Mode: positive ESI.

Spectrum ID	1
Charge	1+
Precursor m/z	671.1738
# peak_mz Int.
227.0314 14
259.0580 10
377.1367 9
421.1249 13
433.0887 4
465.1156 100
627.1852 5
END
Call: Ion C34H32NaO13+, likely [M+Na]+ of C34H32O13; structure open. Estimated probability 0.73. Eluted at 331 s.
Annotated peaks: m/z 227.0314 C11H8NaO4+ | m/z 259.0580 C12H12NaO5+ | m/z 377.1367 C21H22NaO5+ | m/z 433.0887 C22H18NaO8+ | m/z 465.1156 C23H22NaO9+ | m/z 627.1852 C33H32NaO11+ (loss of CO2)

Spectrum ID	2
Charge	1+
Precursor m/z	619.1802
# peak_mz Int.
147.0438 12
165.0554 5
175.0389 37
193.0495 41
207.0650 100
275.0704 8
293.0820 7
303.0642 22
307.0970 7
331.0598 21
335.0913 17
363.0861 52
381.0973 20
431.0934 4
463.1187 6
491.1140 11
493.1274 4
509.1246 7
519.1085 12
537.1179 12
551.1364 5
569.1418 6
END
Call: Tentative composition C33H31O12+. Estimated probability 0.75. Eluted at 339 s.
Annotated peaks: m/z 147.0438 C9H7O2+ | m/z 165.0554 C9H9O3+ | m/z 175.0389 C10H7O3+ | m/z 193.0495 C10H9O4+ | m/z 207.0650 C11H11O4+ | m/z 275.0704 C18H11O3+ | m/z 293.0820 C18H13O4+ | m/z 307.0970 C19H15O4+ | m/z 331.0598 C20H11O5+ | m/z 335.0913 C20H15O5+ | m/z 363.0861 C21H15O6+ | m/z 381.0973 C21H17O7+ | m/z 491.1140 C30H19O7+ (loss of C3H12O5) | m/z 493.1274 C30H21O7+ (loss of C3H10O5) | m/z 509.1246 C30H21O8+ (loss of C3H10O4) | m/z 519.1085 C31H19O8+ (loss of C2H12O4) | m/z 537.1179 C31H21O9+ (loss of C2H10O3) | m/z 551.1364 C32H23O9+ (loss of CH8O3)

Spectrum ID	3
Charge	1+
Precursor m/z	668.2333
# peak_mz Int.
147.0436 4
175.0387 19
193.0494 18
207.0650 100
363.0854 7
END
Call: Tentative composition C34H38NO13+. Estimated probability 0.70. Eluted at 337 s.
Annotated peaks: m/z 147.0436 C9H7O2+ | m/z 175.0387 C10H7O3+ | m/z 193.0494 C10H9O4+ | m/z 207.0650 C11H11O4+

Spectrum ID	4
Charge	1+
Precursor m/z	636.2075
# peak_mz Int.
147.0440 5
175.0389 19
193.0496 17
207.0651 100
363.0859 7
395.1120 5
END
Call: Ion C33H34NO12+, likely [M+NH4]+ of C33H30O12; structure open. Estimated probability 0.87. Eluted at 344 s.
Annotated peaks: m/z 147.0440 C9H7O2+ | m/z 175.0389 C10H7O3+ | m/z 193.0496 C10H9O4+ | m/z 207.0651 C11H11O4+ | m/z 363.0859 C21H15O6+ | m/z 395.1120 C22H19O7+

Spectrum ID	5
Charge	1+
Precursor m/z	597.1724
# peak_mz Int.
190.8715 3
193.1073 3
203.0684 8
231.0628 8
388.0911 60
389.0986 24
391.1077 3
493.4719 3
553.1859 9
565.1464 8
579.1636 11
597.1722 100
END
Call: Tentative composition C32H30NaO10+. This ion alone may not settle the call. Estimated probability 0.72. Eluted at 342 s.
Annotated peaks: m/z 193.1073 C8H17O5+ | m/z 203.0684 C10H12NaO3+ | m/z 231.0628 C11H12NaO4+ | m/z 388.0911 C21H17NaO6+• | m/z 553.1859 C31H30NaO8+ (loss of CO2) | m/z 565.1464 C31H26NaO9+ (loss of CH4O) | m/z 579.1636 C32H28NaO9+ (loss of H2O) | m/z 597.1722 C32H30NaO10+ (precursor)

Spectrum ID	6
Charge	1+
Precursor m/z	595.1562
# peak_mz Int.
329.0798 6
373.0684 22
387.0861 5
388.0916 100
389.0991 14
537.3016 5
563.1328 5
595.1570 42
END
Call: Ion C32H28NaO10+, likely [M+Na]+ of C32H28O10; structure open. This scan alone may not settle the call. Estimated probability 0.74. Eluted at 336 s.
Annotated peaks: m/z 329.0798 C19H14NaO4+ | m/z 373.0684 C20H14NaO6+ | m/z 388.0916 C21H17NaO6+• | m/z 389.0991 C21H18NaO6+ | m/z 563.1328 C31H24NaO9+ (loss of CH4O) | m/z 595.1570 C32H28NaO10+ (precursor)

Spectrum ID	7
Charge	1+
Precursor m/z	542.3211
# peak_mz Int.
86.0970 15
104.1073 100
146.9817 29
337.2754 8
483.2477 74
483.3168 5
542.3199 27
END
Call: Ion C26H50NNaO7P+, likely [M+Na]+ of C26H50NO7P; structure open. Class: Glycerophospholipids. Estimated probability 0.95. Eluted at 333 s.
Annotated peaks: m/z 86.0970 C5H12N+ | m/z 104.1073 C5H14NO+ | m/z 146.9817 C2H5NaO4P+ | m/z 337.2754 C21H37O3+ | m/z 483.2477 C23H41NaO7P+ (loss of C3H9N) | m/z 542.3199 C26H50NNaO7P+ (precursor)

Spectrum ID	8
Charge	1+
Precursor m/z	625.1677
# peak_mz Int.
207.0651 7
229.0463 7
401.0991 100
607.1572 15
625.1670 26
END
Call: Tentative composition C33H30NaO11+. This ion alone may not settle the call. Estimated probability 0.78. Eluted at 330 s.
Annotated peaks: m/z 207.0651 C11H11O4+ | m/z 401.0991 C22H18NaO6+ | m/z 607.1572 C33H28NaO10+ (loss of H2O) | m/z 625.1670 C33H30NaO11+ (precursor)

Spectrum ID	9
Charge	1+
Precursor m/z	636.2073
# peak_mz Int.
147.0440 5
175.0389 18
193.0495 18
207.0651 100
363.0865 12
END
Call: Ion C33H34NO12+, likely [M+NH4]+ of C33H30O12; structure open. Estimated probability 0.87. Eluted at 339 s.
Annotated peaks: m/z 147.0440 C9H7O2+ | m/z 175.0389 C10H7O3+ | m/z 193.0495 C10H9O4+ | m/z 207.0651 C11H11O4+ | m/z 363.0865 C21H15O6+

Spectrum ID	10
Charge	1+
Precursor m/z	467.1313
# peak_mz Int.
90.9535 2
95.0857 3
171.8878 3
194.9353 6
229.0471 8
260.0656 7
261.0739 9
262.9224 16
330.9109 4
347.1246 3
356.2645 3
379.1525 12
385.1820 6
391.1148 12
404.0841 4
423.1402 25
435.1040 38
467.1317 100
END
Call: Ion C23H24NaO9+, likely [M+Na]+ of C23H24O9; structure open. Eluted at 342 s.

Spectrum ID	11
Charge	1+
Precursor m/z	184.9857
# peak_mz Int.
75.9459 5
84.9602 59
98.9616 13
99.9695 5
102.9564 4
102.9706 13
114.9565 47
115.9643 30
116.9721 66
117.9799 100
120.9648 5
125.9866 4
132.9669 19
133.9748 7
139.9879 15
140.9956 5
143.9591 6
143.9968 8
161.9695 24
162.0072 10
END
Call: Likely inorganic or metal-containing ion. Estimated probability 0.80. Eluted at 342 s.

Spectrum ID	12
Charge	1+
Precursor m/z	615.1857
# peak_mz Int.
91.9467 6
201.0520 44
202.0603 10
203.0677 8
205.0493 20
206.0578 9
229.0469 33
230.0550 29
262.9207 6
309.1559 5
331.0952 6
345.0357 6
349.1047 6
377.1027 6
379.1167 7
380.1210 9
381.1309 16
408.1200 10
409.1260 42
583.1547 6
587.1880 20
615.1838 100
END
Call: Tentative composition C32H32NaO11+. This scan alone may not settle the call. Estimated probability 0.65. Eluted at 340 s.
Annotated peaks: m/z 201.0520 C10H10NaO3+ | m/z 202.0603 C10H11NaO3+• | m/z 203.0677 C10H12NaO3+ | m/z 205.0493 C11H9O4+ | m/z 206.0578 C11H10O4+• | m/z 229.0469 C11H10NaO4+ | m/z 230.0550 C11H11NaO4+• | m/z 331.0952 C19H16NaO4+ | m/z 349.1047 C19H18NaO5+ | m/z 377.1027 C22H17O6+ | m/z 379.1167 C20H20NaO6+ | m/z 380.1210 C29H16O+• | m/z 381.1309 C20H22NaO6+ | m/z 409.1260 C21H22NaO7+ | m/z 587.1880 C31H32NaO10+ (loss of CO) | m/z 615.1838 C32H32NaO11+ (precursor)

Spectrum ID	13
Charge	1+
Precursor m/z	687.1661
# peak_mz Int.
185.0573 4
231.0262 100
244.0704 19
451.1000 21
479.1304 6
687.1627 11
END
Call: Formula candidates: C27H37NaO17P+, score 0.52; C22H41O20P2+, score 0.18. The first would be C27H37O17P as [M+Na]+. Eluted at 336 s.

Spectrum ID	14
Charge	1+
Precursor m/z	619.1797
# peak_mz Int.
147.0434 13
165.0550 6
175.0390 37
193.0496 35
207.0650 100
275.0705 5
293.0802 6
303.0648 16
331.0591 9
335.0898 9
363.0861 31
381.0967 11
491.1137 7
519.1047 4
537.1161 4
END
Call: Tentative composition C33H31O12+. Estimated probability 0.75. Eluted at 344 s.
Annotated peaks: m/z 147.0434 C9H7O2+ | m/z 165.0550 C9H9O3+ | m/z 175.0390 C10H7O3+ | m/z 193.0496 C10H9O4+ | m/z 207.0650 C11H11O4+ | m/z 275.0705 C18H11O3+ | m/z 303.0648 C19H11O4+ | m/z 363.0861 C21H15O6+ | m/z 381.0967 C21H17O7+ | m/z 491.1137 C30H19O7+ (loss of C3H12O5)

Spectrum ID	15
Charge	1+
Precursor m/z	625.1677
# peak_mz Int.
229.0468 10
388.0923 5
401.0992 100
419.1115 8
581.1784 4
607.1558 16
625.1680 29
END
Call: Tentative composition C33H30NaO11+. This ion alone may not settle the call. Estimated probability 0.64. Eluted at 335 s.
Annotated peaks: m/z 229.0468 C11H10NaO4+ | m/z 401.0992 C22H18NaO6+ | m/z 419.1115 C22H20NaO7+ | m/z 581.1784 C32H30NaO9+ (loss of CO2) | m/z 625.1680 C33H30NaO11+ (precursor)

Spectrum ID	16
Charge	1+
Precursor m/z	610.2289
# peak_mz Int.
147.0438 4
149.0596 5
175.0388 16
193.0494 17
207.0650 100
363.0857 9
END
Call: Tentative composition C32H36NO11+. Estimated probability 0.80. Eluted at 333 s.
Annotated peaks: m/z 147.0438 C9H7O2+ | m/z 149.0596 C9H9O2+ | m/z 175.0388 C10H7O3+ | m/z 193.0494 C10H9O4+ | m/z 207.0650 C11H11O4+ | m/z 363.0857 C21H15O6+

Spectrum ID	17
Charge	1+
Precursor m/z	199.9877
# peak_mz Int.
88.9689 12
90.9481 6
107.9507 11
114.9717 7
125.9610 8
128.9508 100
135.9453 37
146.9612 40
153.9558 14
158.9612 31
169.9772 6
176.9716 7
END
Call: Likely inorganic or metal-containing ion. Estimated probability 0.80. Eluted at 332 s.

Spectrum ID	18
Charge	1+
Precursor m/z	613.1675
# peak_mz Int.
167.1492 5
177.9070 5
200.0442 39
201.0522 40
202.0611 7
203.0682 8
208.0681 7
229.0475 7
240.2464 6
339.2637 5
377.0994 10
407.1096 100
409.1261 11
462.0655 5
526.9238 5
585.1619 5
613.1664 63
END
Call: No annotation. Eluted at 340 s.

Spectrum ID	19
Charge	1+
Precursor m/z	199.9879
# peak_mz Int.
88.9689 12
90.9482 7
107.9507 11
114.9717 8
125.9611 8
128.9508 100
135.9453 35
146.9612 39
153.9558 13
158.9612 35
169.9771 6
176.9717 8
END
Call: Likely inorganic or metal-containing ion. Estimated probability 0.80. Eluted at 337 s.

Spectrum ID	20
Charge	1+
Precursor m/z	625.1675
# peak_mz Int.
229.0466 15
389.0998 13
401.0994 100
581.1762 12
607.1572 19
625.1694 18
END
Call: Tentative composition C33H30NaO11+. This ion alone may not settle the call. Estimated probability 0.72. Eluted at 344 s.
Annotated peaks: m/z 229.0466 C11H10NaO4+ | m/z 389.0998 C21H18NaO6+ | m/z 401.0994 C22H18NaO6+ | m/z 607.1572 C33H28NaO10+ (loss of H2O) | m/z 625.1694 C33H30NaO11+ (precursor)

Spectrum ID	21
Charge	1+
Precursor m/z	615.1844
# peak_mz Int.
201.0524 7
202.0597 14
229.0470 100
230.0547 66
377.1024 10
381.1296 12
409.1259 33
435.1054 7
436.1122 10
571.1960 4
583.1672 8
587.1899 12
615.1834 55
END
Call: Tentative composition C32H32NaO11+. Estimated probability 0.61. Eluted at 335 s.
Annotated peaks: m/z 201.0524 C10H10NaO3+ | m/z 202.0597 C10H11NaO3+• | m/z 229.0470 C11H10NaO4+ | m/z 230.0547 C11H11NaO4+• | m/z 377.1024 C22H17O6+ | m/z 409.1259 C21H22NaO7+ | m/z 435.1054 C22H20NaO8+ (loss of C10H12O3) | m/z 436.1122 C22H21NaO8+• | m/z 571.1960 C31H32NaO9+ (loss of CO2) | m/z 587.1899 C31H32NaO10+ (loss of CO) | m/z 615.1834 C32H32NaO11+ (precursor)

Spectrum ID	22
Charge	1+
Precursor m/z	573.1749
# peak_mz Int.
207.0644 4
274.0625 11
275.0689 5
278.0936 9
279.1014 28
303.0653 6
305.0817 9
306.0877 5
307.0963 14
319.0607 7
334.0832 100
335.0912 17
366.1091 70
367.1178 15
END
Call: Tentative composition C32H29O10+. This ion alone may not settle the call. Estimated probability 0.67. Eluted at 336 s.
Annotated peaks: m/z 274.0625 C18H10O3+• | m/z 279.1014 C18H15O3+ | m/z 303.0653 C19H11O4+ | m/z 305.0817 C19H13O4+ | m/z 307.0963 C19H15O4+ | m/z 319.0607 C19H11O5+ | m/z 334.0832 C20H14O5+• | m/z 335.0912 C20H15O5+ | m/z 367.1178 C21H19O6+

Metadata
Organism or sample type: Stachytarpheta cayennensis
MS platform: Q Exactive
Extract: methanol-water (4:1)
Latitude and longitude as deposited: 21.63 N, 158.04 W
Method: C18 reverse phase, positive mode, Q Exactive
Material: plant
Project: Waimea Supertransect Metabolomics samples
